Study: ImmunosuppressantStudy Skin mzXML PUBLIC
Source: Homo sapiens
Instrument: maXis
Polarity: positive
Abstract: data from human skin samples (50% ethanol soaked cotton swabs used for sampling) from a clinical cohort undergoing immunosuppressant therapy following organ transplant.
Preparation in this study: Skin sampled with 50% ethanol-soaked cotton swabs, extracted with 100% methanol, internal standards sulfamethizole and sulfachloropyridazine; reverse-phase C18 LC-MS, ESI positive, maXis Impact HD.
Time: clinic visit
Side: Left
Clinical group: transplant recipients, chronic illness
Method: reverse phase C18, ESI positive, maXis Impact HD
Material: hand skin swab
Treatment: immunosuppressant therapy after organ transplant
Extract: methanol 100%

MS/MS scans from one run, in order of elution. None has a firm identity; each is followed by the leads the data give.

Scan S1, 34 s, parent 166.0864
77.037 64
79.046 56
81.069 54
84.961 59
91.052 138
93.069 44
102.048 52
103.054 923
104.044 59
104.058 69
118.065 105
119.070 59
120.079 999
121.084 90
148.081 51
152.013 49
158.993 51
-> The ion is C9H12NO2+. A better scan would help confirm this.

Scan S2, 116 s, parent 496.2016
97.028 66 C5H5O2+
110.071 70
125.057 72
153.056 122
154.060 111
161.059 72 C10H9O2+
170.058 68
179.034 88 C9H7O4+
179.071 68 C10H11O3+
185.080 999 C9H13O4+
185.125 68
186.084 111
194.057 158 C10H10O4+•
197.078 188
199.100 77
202.051 93 C11H8NO3+
209.079 111
221.078 47
225.114 47
227.091 79 C11H15O5+
228.104 66
247.083 72
251.088 66
252.100 54
257.007 90
258.071 72
263.095 190 C17H13NO2+•
267.115 88
268.071 84
275.096 45 C8H19O10+
283.150 111
289.091 59 C12H17O8+
297.130 59
313.038 79 C9H13O12+
337.120 99
441.822 68
-> Likely Kelampayoside A, COc1cc(OC2OC(COC3OCC(O)(CO)C3O)C(O)C(O)C2O)cc(OC)c1OC or a close isomer (C20H30O13, [M+NH4]+). Confidence 0.83.
Chance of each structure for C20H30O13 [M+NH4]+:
- 0.18 Kelampayoside A, COc1cc(OC2OC(COC3OCC(O)(CO)C3O)C(O)C(O)C2O)cc(OC)c1OC
- 0.07 COc1cc(OC2OC(COC3OCC(O)C(O)C3O)C(O)C(O)C2O)cc(OC)c1OC
- 0.75 other

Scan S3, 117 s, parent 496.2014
110.034 83
115.038 124
127.036 78
133.047 90
134.050 76
153.053 421
154.016 85
154.057 124
164.055 73 C5H10NO5+
167.069 188 C9H11O3+
168.141 85
170.054 171
171.077 78
181.131 76
182.055 80
185.081 999 C9H13O4+
186.081 66
187.086 73
194.051 134
195.068 78
197.055 80
197.089 78
209.082 217 C11H13O4+
223.092 68
227.088 134
227.131 76
251.087 149
263.086 93
281.103 78
283.115 112
285.175 97
287.094 76
289.270 83
297.132 149 C15H21O6+
323.121 73
326.092 78
-> Likely Kelampayoside A, COc1cc(OC2OC(COC3OCC(O)(CO)C3O)C(O)C(O)C2O)cc(OC)c1OC or a close isomer (C20H30O13, [M+NH4]+). A better scan would help confirm this. Confidence 0.77.
Chance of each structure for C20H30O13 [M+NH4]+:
- 0.17 Kelampayoside A, COc1cc(OC2OC(COC3OCC(O)(CO)C3O)C(O)C(O)C2O)cc(OC)c1OC
- 0.07 COc1cc(OC2OC(COC3OCC(O)C(O)C3O)C(O)C(O)C2O)cc(OC)c1OC
- 0.76 other

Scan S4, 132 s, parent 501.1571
123.045 27 C7H7O2+
137.059 48 C8H9O2+
141.051 27 C5H10NaO3+
153.049 26
167.074 28
170.055 26
177.011 26
185.049 31
185.081 110 C9H13O4+
201.010 23
207.059 31
209.080 23
210.138 30
211.051 30
219.068 26
220.071 28 C10H13NaO4+•
241.137 58
251.087 28
263.093 23 C14H15O5+
267.121 40
268.073 35 C16H12O4+•
269.066 30 C12H13O7+
281.155 27 C19H21O2+
283.149 20
301.211 28
311.052 27
313.165 19 C16H25O6+
317.086 70
318.091 20
369.107 18
383.164 26
411.129 18
471.109 30 C18H24NaO13+ loss of C2H6
473.111 25
486.138 21 C19H27NaO13+•
501.157 999 C20H30NaO13+ precursor
-> Likely formula C20H30O13 ([M+Na]+, ion C20H30NaO13+). A better scan would help confirm this. Confidence 0.72.

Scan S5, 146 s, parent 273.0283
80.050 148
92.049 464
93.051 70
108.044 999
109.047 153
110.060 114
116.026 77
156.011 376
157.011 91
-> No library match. Formula candidates: C8H9N4O5S+, score 0.34. Fragments with one fitting formula: 92.049 C6H6N+, 80.050 C5H6N+.

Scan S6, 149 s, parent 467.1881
86.105 51
107.049 44 C7H7O+
107.083 56
120.053 63
120.086 36
135.117 58 C10H15+
147.043 61 C9H7O2+
152.072 54
153.115 51
159.014 51 C2H7O8+
167.040 59
167.070 90 C9H11O3+
182.033 63
193.083 56 C9H14NaO3+
203.047 56
215.142 51
226.111 47
234.089 112 C13H14O4+•
234.991 56
239.122 58
248.023 51
261.026 58
265.127 51 C11H21O7+
267.160 97 C15H23O4+
267.221 83
269.140 39 C14H21O5+
278.999 53
281.140 114
283.144 63
311.089 51
334.135 51
367.110 66
438.140 71
449.180 80 C21H30NaO9+ loss of H2O
467.188 999 C21H32NaO10+ precursor
-> Tentative composition C21H32NaO10+. A better scan would help confirm this. Confidence 0.74.

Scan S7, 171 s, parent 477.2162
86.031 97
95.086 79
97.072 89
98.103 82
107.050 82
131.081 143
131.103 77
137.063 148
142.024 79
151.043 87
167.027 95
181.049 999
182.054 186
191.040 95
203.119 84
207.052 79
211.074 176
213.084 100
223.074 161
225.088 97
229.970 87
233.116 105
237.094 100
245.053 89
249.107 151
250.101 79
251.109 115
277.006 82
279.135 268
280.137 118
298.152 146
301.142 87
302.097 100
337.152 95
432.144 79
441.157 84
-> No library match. Formula: undetermined. Fragments with one fitting formula: 131.081 C5H11N2O2+, 107.050 C7H7O+, 95.086 C7H11+.

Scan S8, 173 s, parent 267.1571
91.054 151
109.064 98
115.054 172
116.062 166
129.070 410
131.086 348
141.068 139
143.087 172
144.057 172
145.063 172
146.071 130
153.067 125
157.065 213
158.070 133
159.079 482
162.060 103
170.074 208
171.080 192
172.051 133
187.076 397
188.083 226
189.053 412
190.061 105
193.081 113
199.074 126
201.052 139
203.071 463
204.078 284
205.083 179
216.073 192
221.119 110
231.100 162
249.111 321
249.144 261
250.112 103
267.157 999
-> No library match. Formula: undetermined. Fragments with one fitting formula: 91.054 C7H7+.

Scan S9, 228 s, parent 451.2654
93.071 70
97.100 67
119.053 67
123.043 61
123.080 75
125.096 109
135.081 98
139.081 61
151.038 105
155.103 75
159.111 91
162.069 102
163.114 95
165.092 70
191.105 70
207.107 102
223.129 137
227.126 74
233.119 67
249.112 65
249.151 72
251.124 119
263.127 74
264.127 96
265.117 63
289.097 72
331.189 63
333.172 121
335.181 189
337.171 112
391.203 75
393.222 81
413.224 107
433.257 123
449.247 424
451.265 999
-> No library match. Formula: undetermined. Losses from the precursor: H2O to 433.257. Fragments with one fitting formula: 135.081 C9H11O+, 93.071 C7H9+.

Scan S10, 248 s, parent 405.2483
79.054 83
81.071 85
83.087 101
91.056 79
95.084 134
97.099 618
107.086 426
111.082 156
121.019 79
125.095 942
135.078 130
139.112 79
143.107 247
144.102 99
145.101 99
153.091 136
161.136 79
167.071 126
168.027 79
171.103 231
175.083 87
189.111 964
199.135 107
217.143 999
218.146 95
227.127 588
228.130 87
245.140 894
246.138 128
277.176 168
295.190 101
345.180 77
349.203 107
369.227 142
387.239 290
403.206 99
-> Tentative composition C20H37O8+.

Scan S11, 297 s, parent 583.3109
107.088 62
125.094 90 C6H14NaO+
139.080 42
143.109 36
149.098 48
169.086 53 C9H13O3+
171.102 52 C9H15O3+
175.094 37
179.102 46
183.101 50 C10H15O3+
189.109 43
193.118 47
209.110 57
211.095 51
217.118 36
227.128 139 C12H19O4+
245.137 48
323.184 54
339.182 50 C18H27O6+
373.219 46 C17H34NaO7+
379.245 59 C20H36NaO5+
387.236 58
395.205 295
396.204 52
409.221 144
410.172 49
410.222 102
423.200 103 C20H32NaO8+
423.279 49
424.200 44
425.206 45
437.215 77 C21H34NaO8+
558.016 40
565.341 36
581.326 216
583.309 999 C28H48NaO11+ precursor
-> Tentative composition C28H48NaO11+.

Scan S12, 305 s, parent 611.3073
99.048 75
107.083 85
163.072 41 C8H12NaO2+
171.099 72 C7H16NaO3+
189.115 42
197.079 65 C8H14NaO4+
199.146 50
211.092 76
213.116 84
227.127 158 C12H19O4+
237.150 61 C14H21O3+
250.151 46
267.051 42 C12H11O7+
293.150 43
301.097 55
310.226 41 C20H31NaO+•
340.172 50
353.200 50
355.207 44
357.191 41 C18H29O7+
367.212 57 C20H31O6+
381.186 43
401.213 78 C18H34NaO8+
409.226 79
415.229 68 C19H36NaO8+
423.198 300 C20H32NaO8+
423.413 44
424.206 123 C20H33NaO8+•
437.217 188
438.206 70
453.244 53 C22H38NaO8+
561.367 43
608.342 42
609.315 92
609.358 99
611.303 999 C29H48NaO12+ precursor
-> Tentative composition C29H48NaO12+.

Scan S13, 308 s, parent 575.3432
97.101 243 C7H13+
107.086 118 C8H11+
125.096 571 C8H13O+
126.098 88
135.079 74
143.107 103 C8H15O2+
153.091 225 C9H13O2+
171.103 363 C9H15O3+
189.112 999 C9H17O4+
190.113 146
199.133 61 C11H19O3+
227.128 769 C12H19O4+
228.130 163
245.138 440 C12H21O5+
246.141 72
275.210 40
277.180 77 C17H25O3+
295.192 60 C17H27O4+
313.199 41
369.226 529 C20H33O6+
370.229 88
371.233 50
387.237 713 C20H35O7+
388.240 144
397.220 81 C21H33O7+
398.223 62
399.233 42
415.232 318 C21H35O8+
416.233 44
539.321 177 C29H47O9+ loss of 2 H2O
540.326 88
557.328 160
558.337 57
-> Tentative composition C29H51O11+.

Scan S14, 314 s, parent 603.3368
83.085 45 C6H11+
97.101 108 C7H13+
107.086 87 C8H11+
109.102 63
125.095 350 C8H13O+
153.092 205 C9H13O2+
171.102 232 C9H15O3+
172.107 59
175.097 71 C8H15O4+
189.112 578 C9H17O4+
190.112 84
190.953 44
227.129 999 C12H19O4+
228.131 182
229.131 41
241.141 49
245.138 245 C12H21O5+
305.179 100
311.126 48 C19H19O4+
379.210 151 C21H31O6+
397.220 486 C21H33O7+
398.225 151
399.232 67
415.231 544 C21H35O8+
416.234 164
549.302 80
567.316 173 C30H47O10+ loss of 2 H2O
585.325 172 C30H49O11+ loss of H2O
586.335 79
601.332 41
601.364 84
-> Tentative composition C30H51O12+.

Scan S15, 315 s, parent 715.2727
117.033 70 C8H5O+
137.059 203 C8H9O2+
143.107 57 C8H15O2+
145.027 428
149.096 50 C10H13O+
151.076 81 C9H11O2+
153.088 55
161.061 68
169.124 51
171.080 61 C12H11O+
171.106 75
173.125 65
175.079 66
177.054 999 C10H9O3+
178.057 200
179.060 57
189.088 83
191.109 61
197.077 50
203.106 239 C13H15O2+
205.050 119 C11H9O4+
219.097 87
227.127 78 C12H19O4+
245.139 76 C12H21O5+
247.062 99
249.154 50
263.138 55
295.138 50 C12H23O8+
311.132 113
327.160 94 C20H23O4+
328.157 62
377.196 60 C21H29O6+
453.230 68 C27H33O6+
471.326 57
699.412 57
713.369 83
-> Tentative composition C40H43O12+. Confidence 0.58.
Chance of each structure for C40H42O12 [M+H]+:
- 0.30 COc1cc(C=CC(=O)OCC(Cc2ccc(O)c(OC)c2)C(COC(=O)C=Cc2ccc(O)c(OC)c2)Cc2ccc(O)c(OC)c2)ccc1O
- 0.10 COc1ccc(C=CC(=O)OCC(Cc2ccc(O)c(OC)c2)C(COC(=O)C=Cc2ccc(O)c(OC)c2)Cc2ccc(O)c(OC)c2)cc1O
- 0.60 other

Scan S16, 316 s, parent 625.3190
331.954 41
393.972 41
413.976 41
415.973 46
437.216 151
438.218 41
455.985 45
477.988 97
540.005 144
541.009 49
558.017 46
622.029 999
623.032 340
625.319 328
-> Tentative composition C30H50NaO12+. A better scan would help confirm this. Much of the strong signal is not assigned to this ion.
